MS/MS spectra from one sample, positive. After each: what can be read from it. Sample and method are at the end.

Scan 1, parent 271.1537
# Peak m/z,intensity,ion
81.070,6,C6H9+
91.054,6,C7H7+
93.070,6,C7H9+
97.065,5,C6H9O+
105.070,6,C8H9+
107.085,6,C8H11+
109.065,5,C7H9O+
119.085,78,C9H11+
125.060,8,C7H9O2+
133.101,21,C10H13+
137.096,15,C9H13O+
143.085,8,C11H11+
145.100,7,C11H13+
147.080,8,C10H11O+
147.116,7,C11H15+
157.102,7,C12H13+
159.117,7,C12H15+
161.096,39,C11H13O+
165.091,57,C10H13O2+
171.117,6,C13H15+
179.107,100,C11H15O2+ (loss of C3H8O3)
183.101,10,C10H15O3+ (loss of C4H8O2)
189.091,17,C12H13O2+ (loss of C2H10O3)
207.101,20,C12H15O3+ (loss of C2H8O2)
211.149,6,
225.112,12,C12H17O4+ (loss of C2H6O)
225.165,8,
253.195,30,
ID: Ion C14H23O5+, likely [M+H]+ of C14H22O5; structure open. Estimated probability 0.76. Eluted at 3.9 min.

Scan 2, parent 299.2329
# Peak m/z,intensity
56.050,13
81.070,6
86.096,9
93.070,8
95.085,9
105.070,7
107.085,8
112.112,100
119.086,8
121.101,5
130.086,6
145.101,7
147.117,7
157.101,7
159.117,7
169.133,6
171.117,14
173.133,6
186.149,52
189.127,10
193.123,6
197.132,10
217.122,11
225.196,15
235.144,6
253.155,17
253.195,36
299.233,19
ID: By mass alone: 147.117 C11H15+, 130.086 C6H12NO2+, 119.086 C9H11+, 112.112 C7H14N+, 107.085 C8H11+, 105.070 C8H9+, 95.085 C7H11+, 93.070 C7H9+, 86.096 C5H12N+, 81.070 C6H9+. Eluted at 4.0 min.

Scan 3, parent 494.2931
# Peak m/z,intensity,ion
396.326,61,C27H42NO+ (loss of H2O4S)
414.336,100,C27H44NO2+ (loss of SO3)
494.293,28,C27H44NO5S+ precursor
ID: Ion C27H44NO5S+, likely [M+H]+ of C27H43NO5S; structure open. Estimated probability 0.76. Eluted at 3.9 min.
Structure candidates for C27H43NO5S [M+H]+, most likely first: CC1CCC2C(C)C3CCC4C(CC5C4CC(=O)C4CC(OS(=O)(=O)O)CCC45C)C3CN2C1 (in silico) 10%; CC1CCC2C(C)C3CCC4C(CC5C4CC(OS(=O)(=O)O)C4CC(=O)CCC45C)C3CN2C1 (in silico) 3%; other 87%

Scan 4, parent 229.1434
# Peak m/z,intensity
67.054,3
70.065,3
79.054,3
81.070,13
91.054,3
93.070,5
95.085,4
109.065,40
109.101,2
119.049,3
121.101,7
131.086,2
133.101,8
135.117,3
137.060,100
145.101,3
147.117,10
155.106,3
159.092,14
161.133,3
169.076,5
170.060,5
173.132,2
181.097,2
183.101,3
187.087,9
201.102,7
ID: Ion C12H21O4+, likely [M+H]+ of C12H20O4; structure open. Much of the strong signal is not assigned to this ion. Eluted at 4.0 min.

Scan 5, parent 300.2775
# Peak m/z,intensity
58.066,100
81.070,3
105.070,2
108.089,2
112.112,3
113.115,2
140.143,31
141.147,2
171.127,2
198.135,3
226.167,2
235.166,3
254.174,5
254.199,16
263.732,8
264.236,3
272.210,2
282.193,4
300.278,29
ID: By mass alone: 58.066 C3H8N+. Eluted at 4.0 min.

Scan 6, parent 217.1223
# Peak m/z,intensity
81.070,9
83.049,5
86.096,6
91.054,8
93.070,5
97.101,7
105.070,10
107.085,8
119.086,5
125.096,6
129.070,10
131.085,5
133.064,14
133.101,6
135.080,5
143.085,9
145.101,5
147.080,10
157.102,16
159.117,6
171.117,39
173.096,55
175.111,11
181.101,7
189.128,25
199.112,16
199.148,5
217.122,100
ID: Losses from the precursor: H2O to 199.112, CO to 189.128, CH2O2 to 171.117, C2H4O2 to 157.102. By mass alone: 171.117 C13H15+, 159.117 C12H15+, 145.101 C11H13+, 143.085 C11H11+, 135.080 C9H11O+, 133.101 C10H13+, 133.064 C9H9O+, 131.085 C10H11+, 129.070 C10H9+, 125.096 C8H13O+, 119.086 C9H11+, 107.085 C8H11+, 105.070 C8H9+, 97.101 C7H13+, 93.070 C7H9+, 91.054 C7H7+, 86.096 C5H12N+, 83.049 C5H7O+, 81.070 C6H9+. Eluted at 4.1 min.

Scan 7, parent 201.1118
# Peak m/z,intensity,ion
57.070,5,C4H9+
67.054,10,C5H7+
79.054,4,
81.070,18,C6H9+
91.054,3,
93.070,4,C7H9+
109.065,48,C7H9O+ (loss of C3H8O3)
109.101,11,C8H13+ (loss of C2H4O4)
111.044,4,
117.069,3,
119.086,6,C9H11+ (loss of CH6O4)
127.076,4,C7H11O2+ (loss of C3H6O2)
131.085,8,
132.081,15,
137.060,100,C8H9O2+ (loss of C2H8O2)
145.101,9,
155.070,7,C8H11O3+ (loss of C2H6O)
155.085,5,
155.976,3,
157.102,5,
159.092,81,
159.117,9,
160.076,4,
173.095,3,
173.117,4,
173.131,6,
177.956,3,
183.118,5,
ID: Tentative composition C10H17O4+. Estimated probability 0.80. Eluted at 4.0 min.

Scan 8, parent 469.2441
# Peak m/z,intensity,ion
55.055,4,C4H7+
60.056,1,
70.065,3,C4H8N+
72.081,8,C4H10N+
97.076,13,C5H9N2+
98.060,44,C5H8NO+
107.049,4,C7H7O+
114.102,12,C5H12N3+
115.086,16,C5H11N2O+
131.129,2,
140.082,5,C6H10N3O+
157.108,28,C6H13N4O+
173.059,9,C11H9O2+
176.107,3,
223.075,4,C15H11O2+
225.091,67,C15H13O2+
239.107,2,
243.170,2,
249.091,2,
265.086,3,C17H13O3+
267.101,47,C17H15O3+
293.081,1,
311.129,3,
313.143,7,C19H21O4+
339.123,3,C20H19O5+
452.216,3,
469.244,100,C25H33N4O5+ precursor
ID: Ion C25H33N4O5+, likely [M+H]+ of C25H32N4O5; structure open. Estimated probability 0.76. Eluted at 3.9 min.

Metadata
Source given for the study: environmental samples
MS platform: Q Exactive
Method: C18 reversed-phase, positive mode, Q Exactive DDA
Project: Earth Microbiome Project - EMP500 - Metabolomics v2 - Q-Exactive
